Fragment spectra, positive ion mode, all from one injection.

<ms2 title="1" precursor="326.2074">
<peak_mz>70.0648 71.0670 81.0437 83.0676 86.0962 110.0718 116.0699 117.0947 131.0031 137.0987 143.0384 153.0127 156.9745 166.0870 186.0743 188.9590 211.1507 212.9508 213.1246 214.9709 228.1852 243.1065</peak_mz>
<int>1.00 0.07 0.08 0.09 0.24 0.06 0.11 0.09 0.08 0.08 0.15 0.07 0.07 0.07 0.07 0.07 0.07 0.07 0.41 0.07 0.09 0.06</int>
<annotation>"C4H8N+" "" "" "" "C5H12N+" "C5H8N3+" "" "" "" "" "" "" "" "C9H12NO2+" "" "" "" "" "C10H17N2O3+" "" "" ""</annotation>
</ms2>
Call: Likely formula C16H27N3O4 ([M+H]+, ion C16H28N3O4+). Observed at 1.3 min.
Ranked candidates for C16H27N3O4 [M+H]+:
  Ile-Pro-Pro, CCC(C)C(N)C(=O)N1CCCC1C(=O)N1CCCC1C(=O)O (31%)
  Leu-Pro-Pro, CC(C)CC(N)C(=O)N1CCCC1C(=O)N1CCCC1C(=O)O (27%)
  Pro-Pro-Ile, CCC(C)C(NC(=O)C1CCCN1C(=O)C1CCCN1)C(=O)O (5%)
  Pro-Ile-Pro, CCC(C)C(NC(=O)C1CCCN1)C(=O)N1CCCC1C(=O)O (3%)
  something else (34%)

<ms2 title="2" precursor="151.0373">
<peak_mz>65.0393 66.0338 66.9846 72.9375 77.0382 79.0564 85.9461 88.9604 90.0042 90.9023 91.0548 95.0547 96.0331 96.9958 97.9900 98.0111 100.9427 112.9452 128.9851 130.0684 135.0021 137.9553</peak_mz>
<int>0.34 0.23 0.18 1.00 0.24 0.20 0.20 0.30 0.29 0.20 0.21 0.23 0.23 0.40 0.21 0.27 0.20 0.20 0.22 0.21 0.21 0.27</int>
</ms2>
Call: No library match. Formula: undetermined. Precursor loses C2H2O3 to 77.0382. Small ions: 77.0382 C6H5+, 65.0393 C5H5+. Observed at 1.3 min.

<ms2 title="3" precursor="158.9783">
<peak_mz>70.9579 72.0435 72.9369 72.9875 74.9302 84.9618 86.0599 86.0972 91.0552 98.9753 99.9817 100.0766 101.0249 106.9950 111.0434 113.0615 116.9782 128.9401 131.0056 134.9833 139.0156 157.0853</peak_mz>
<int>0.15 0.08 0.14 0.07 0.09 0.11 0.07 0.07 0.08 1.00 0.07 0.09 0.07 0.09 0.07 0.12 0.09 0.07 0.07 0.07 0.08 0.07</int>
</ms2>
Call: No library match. Formula: undetermined. Observed at 1.3 min.

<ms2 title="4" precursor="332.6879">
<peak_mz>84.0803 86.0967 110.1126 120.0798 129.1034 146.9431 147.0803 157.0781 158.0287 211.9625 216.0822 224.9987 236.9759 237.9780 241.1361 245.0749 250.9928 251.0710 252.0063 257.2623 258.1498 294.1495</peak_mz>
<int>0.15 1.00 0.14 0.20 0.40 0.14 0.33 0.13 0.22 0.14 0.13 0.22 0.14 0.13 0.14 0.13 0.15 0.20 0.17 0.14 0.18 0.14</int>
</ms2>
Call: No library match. Formula: undetermined. Small ions: 129.1034 C6H13N2O+, 86.0967 C5H12N+, 84.0803 C5H10N+. Observed at 1.3 min.

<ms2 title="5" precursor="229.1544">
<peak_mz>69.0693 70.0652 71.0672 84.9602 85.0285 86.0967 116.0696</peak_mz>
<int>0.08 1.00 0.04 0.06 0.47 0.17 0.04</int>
<annotation>"C5H9+" "C4H8N+" "" "" "C4H5O2+" "C5H12N+" ""</annotation>
</ms2>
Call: Likely formula C11H20N2O3 ([M+H]+, ion C11H21N2O3+). Class: Carboxylic acids and derivatives. A better scan would help confirm this. Observed at 1.3 min.

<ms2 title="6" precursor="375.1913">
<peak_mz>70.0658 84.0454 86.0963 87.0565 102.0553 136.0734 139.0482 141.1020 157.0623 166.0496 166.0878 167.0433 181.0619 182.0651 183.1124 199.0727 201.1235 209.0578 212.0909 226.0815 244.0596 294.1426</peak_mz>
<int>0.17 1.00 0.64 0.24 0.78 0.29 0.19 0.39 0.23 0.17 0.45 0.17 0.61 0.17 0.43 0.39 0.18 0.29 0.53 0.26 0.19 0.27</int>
<annotation>"C4H8N+" "C4H6NO+" "C5H12N+" "C3H7N2O+" "C4H8NO2+" "" "" "C7H13N2O+" "C6H9N2O3+" "C8H8NO3+" "C9H12NO2+" "" "C8H9N2O3+" "" "C9H15N2O2+" "C8H11N2O4+" "C9H17N2O3+" "C9H9N2O4+" "" "" "C13H10NO4+" ""</annotation>
</ms2>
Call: Likely formula C20H26N2O5 ([M+H]+, ion C20H27N2O5+). Observed at 1.4 min.

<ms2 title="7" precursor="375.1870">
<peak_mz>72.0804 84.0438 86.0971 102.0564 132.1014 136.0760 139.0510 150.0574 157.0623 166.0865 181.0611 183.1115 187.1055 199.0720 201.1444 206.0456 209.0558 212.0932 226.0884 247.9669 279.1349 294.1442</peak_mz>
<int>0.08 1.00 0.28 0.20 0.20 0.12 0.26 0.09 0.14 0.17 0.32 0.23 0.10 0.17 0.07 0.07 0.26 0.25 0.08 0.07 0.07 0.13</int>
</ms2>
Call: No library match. Formula: undetermined. Small ions: 86.0971 C5H12N+, 72.0804 C4H10N+. Observed at 1.4 min.

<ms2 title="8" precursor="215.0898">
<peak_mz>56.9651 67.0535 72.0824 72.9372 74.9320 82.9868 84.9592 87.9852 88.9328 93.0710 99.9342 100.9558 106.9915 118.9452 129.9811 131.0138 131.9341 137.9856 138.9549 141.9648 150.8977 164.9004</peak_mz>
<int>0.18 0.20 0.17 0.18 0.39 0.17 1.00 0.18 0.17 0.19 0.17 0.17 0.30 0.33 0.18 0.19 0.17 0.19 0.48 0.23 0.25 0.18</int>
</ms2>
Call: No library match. Formula: undetermined. Observed at 1.4 min.

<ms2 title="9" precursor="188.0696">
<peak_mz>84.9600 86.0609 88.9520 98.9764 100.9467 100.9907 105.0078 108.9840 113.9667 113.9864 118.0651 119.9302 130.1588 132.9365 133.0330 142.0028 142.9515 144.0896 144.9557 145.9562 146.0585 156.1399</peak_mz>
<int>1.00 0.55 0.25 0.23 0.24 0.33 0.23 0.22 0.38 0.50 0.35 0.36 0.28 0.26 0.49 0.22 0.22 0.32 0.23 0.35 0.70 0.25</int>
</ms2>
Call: Composition C11H10NO2+; not identified further. A better scan would help confirm this. Much of the strong signal is not assigned to this ion. Observed at 1.4 min.

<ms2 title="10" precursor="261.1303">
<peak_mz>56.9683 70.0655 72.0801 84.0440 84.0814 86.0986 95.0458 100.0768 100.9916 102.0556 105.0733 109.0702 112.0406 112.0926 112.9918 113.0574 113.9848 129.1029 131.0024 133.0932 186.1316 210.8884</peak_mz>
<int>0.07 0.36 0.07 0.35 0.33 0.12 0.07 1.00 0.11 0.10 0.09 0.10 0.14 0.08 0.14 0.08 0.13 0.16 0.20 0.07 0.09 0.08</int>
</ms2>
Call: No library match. Formula: undetermined. Small ions: 84.0440 C4H6NO+, 72.0801 C4H10N+. Observed at 1.4 min.

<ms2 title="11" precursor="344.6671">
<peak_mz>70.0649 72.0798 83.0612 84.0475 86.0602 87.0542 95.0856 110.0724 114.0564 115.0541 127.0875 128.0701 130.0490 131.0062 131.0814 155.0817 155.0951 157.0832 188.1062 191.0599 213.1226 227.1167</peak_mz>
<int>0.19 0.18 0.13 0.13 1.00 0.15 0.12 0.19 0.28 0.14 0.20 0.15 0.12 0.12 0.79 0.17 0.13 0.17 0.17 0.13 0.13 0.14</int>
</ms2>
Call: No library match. Formula: undetermined. Small ions: 131.0814 C5H11N2O2+, 127.0875 C6H11N2O+, 115.0541 C9H7+, 114.0564 C5H8NO2+, 95.0856 C7H11+, 86.0602 C4H8NO+, 83.0612 C4H7N2+, 70.0649 C4H8N+. Observed at 1.5 min.

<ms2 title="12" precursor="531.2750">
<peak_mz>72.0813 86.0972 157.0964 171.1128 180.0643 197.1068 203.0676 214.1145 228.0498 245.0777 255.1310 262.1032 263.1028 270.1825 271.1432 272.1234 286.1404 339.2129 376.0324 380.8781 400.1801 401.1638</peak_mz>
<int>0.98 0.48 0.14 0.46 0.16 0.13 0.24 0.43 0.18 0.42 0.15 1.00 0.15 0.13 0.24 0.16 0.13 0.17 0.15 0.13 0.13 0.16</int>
<annotation>"C4H10N+" "C5H12N+" "" "C8H15N2O2+" "" "C13H13N2+" "" "" "" "" "C7H19N4O6+" "C9H16N3O6+" "C13H15N2O4+" "C13H24N3O3+" "" "" "C12H20N3O5+" "" "" "" "" ""</annotation>
</ms2>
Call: Likely formula C22H38N6O9 ([M+H]+, ion C22H39N6O9+). A better scan would help confirm this. Observed at 1.5 min.

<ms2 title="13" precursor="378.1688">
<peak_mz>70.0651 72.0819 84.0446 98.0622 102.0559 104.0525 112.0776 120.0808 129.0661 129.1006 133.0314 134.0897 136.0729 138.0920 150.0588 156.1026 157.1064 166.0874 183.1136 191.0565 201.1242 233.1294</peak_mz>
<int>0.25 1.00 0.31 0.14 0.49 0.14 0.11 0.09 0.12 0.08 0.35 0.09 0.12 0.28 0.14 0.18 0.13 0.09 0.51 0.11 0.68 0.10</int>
<annotation>"C4H8N+" "C4H10N+" "C4H6NO+" "" "C4H8NO2+" "C4H10NS+" "" "C8H10N+" "C5H9N2O2+" "" "C5H9O2S+" "" "C3H10N3O3+" "C8H12NO+" "C5H12NO2S+" "C8H14NO2+" "" "C9H12NO2+" "C9H15N2O2+" "C7H11O6+" "C9H17N2O3+" "C13H17N2O2+"</annotation>
</ms2>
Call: Tentative composition C15H28N3O6S+. Observed at 1.5 min.
Ranked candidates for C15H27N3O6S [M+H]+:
  Glu-Val-Met, CSCCC(NC(=O)C(NC(=O)C(N)CCC(=O)O)C(C)C)C(=O)O (21%)
  Val-Glu-Met, CSCCC(NC(=O)C(CCC(=O)O)NC(=O)C(N)C(C)C)C(=O)O (11%)
  something else (68%)

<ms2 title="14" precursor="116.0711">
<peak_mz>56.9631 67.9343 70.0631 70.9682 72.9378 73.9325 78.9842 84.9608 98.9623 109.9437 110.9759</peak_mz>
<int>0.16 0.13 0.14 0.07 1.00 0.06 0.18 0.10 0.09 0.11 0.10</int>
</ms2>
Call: Tentative composition C5H10NO2+. Much of the strong signal is not assigned to this ion. Observed at 1.5 min.

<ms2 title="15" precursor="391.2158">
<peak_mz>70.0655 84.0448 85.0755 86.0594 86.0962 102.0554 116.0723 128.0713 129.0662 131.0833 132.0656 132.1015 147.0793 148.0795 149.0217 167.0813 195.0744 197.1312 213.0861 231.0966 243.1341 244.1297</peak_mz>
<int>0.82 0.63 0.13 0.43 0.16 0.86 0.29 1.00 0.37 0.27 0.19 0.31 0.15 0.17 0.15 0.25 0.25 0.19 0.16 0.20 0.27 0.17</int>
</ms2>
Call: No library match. Formula: undetermined. Small ions: 132.0656 C5H10NO3+, 129.0662 C5H9N2O2+, 102.0554 C4H8NO2+, 86.0962 C5H12N+, 86.0594 C4H8NO+, 85.0755 C4H9N2+, 84.0448 C4H6NO+, 70.0655 C4H8N+. Observed at 1.5 min.

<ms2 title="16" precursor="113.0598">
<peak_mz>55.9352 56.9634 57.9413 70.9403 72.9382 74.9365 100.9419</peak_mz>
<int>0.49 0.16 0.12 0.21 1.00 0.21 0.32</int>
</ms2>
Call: Likely formula C6H8O2 ([M+H]+, ion C6H9O2+). Much of the strong signal is not assigned to this ion. Observed at 1.5 min.

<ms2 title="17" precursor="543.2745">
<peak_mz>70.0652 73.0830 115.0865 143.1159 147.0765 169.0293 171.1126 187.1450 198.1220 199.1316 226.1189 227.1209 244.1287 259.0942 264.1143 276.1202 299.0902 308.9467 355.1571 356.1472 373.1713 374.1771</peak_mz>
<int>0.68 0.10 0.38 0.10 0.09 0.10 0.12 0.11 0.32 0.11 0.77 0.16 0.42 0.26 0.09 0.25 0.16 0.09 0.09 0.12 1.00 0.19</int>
<annotation>"C4H8N+" "" "C5H11N2O+" "" "C5H11N2O3+" "" "C8H15N2O2+" "C9H19N2O2+" "C7H14N6O+•" "C7H15N6O+" "C10H16N3O3+" "" "" "" "C16H14N3O+" "C10H18N3O6+" "C12H15N2O7+" "" "" "C15H22N3O7+" "" ""</annotation>
</ms2>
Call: Tentative composition C23H39N6O9+. A better scan would help confirm this. Observed at 1.6 min.
Ranked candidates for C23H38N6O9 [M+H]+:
  CCC(C)C(NC(=O)CN)C(=O)N1CCCC1C(=O)NC(CCC(N)=O)C(=O)NC(CCC(=O)O)C(=O)O (in silico) (7%)
  CC(C)CC(NC(=O)CN)C(=O)N1CCCC1C(=O)NC(CCC(N)=O)C(=O)NC(CCC(=O)O)C(=O)O (in silico) (5%)
  something else (88%)

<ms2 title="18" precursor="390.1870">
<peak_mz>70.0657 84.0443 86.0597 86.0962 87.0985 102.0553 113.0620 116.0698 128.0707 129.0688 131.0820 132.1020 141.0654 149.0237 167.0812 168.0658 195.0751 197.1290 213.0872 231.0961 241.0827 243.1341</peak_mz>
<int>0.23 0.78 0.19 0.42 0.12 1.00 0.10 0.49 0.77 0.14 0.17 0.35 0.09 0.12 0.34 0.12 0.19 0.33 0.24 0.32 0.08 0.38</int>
<annotation>"C4H8N+" "C4H6NO+" "C4H8NO+" "C5H12N+" "" "C4H8NO2+" "" "" "C6H10NO2+" "" "C5H11N2O2+" "C6H14NO2+" "C6H9N2O2+" "C8H5O3+" "C8H11N2O2+" "C8H10NO3+" "" "C10H17N2O2+" "C9H13N2O4+" "" "C10H13N2O5+" "C11H19N2O4+"</annotation>
</ms2>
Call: Tentatively Glu-Glu-Ile, CCC(C)C(NC(=O)C(CCC(=O)O)NC(=O)C(N)CCC(=O)O)C(=O)O or a related isomer (C16H27N3O8, [M+H]+). A better scan would help confirm this. Observed at 1.6 min.
Ranked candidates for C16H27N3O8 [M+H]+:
  Glu-Glu-Leu, CC(C)CC(NC(=O)C(CCC(=O)O)NC(=O)C(N)CCC(=O)O)C(=O)O (30%)
  Glu-Glu-Ile, CCC(C)C(NC(=O)C(CCC(=O)O)NC(=O)C(N)CCC(=O)O)C(=O)O (8%)
  something else (62%)

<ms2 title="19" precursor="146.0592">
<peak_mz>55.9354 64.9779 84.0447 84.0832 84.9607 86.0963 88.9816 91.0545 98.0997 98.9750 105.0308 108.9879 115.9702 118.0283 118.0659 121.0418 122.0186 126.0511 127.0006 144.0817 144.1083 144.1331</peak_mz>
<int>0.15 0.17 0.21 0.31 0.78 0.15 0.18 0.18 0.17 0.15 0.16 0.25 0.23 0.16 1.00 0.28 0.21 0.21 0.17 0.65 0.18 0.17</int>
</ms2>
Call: Composition C9H8NO+; not identified further. Possibly formed in the source. Much of the strong signal is not assigned to this ion. Observed at 1.6 min.

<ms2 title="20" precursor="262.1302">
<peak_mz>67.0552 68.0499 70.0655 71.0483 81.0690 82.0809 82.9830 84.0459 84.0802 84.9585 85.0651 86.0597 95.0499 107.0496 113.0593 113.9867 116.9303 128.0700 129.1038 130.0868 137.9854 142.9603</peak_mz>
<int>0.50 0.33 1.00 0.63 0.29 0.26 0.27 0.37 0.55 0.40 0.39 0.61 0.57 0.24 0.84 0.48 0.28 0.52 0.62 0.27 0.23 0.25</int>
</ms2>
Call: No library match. Ranked ion formulas (unconfirmed): C12H16N5O2+ 0.43. Small ions: 129.1038 C6H13N2O+, 95.0499 C6H7O+, 86.0597 C4H8NO+, 84.0802 C5H10N+, 70.0655 C4H8N+, 68.0499 C4H6N+, 67.0552 C5H7+. Observed at 1.6 min.

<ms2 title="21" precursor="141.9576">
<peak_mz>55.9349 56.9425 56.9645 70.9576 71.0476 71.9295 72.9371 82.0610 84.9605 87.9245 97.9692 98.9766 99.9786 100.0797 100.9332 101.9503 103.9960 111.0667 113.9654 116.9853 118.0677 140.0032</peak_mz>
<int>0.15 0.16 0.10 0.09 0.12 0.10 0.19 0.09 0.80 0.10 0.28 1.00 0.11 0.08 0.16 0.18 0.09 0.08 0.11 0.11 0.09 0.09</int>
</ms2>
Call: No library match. Formula: undetermined. Precursor loses CO2 to 97.9692. Observed at 1.6 min.

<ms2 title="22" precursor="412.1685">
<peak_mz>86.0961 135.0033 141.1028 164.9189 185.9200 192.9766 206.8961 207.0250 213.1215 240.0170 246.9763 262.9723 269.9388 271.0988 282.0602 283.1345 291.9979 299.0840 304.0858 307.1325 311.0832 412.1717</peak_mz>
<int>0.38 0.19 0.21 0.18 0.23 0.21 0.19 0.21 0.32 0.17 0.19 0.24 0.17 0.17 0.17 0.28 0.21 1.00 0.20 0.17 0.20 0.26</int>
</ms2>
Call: Composition C16H27N3NaO8+; not identified further. This ion alone may not settle the call. Observed at 1.7 min.

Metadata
Sample origin: Penicillium camemberti
Acquired on: impact
Treatment: monoculture (no partner)
Strain: SAM3
Medium: cheese curd agar
Project: Fungi IKproject pooledbiologicalreplicates MS2
Repository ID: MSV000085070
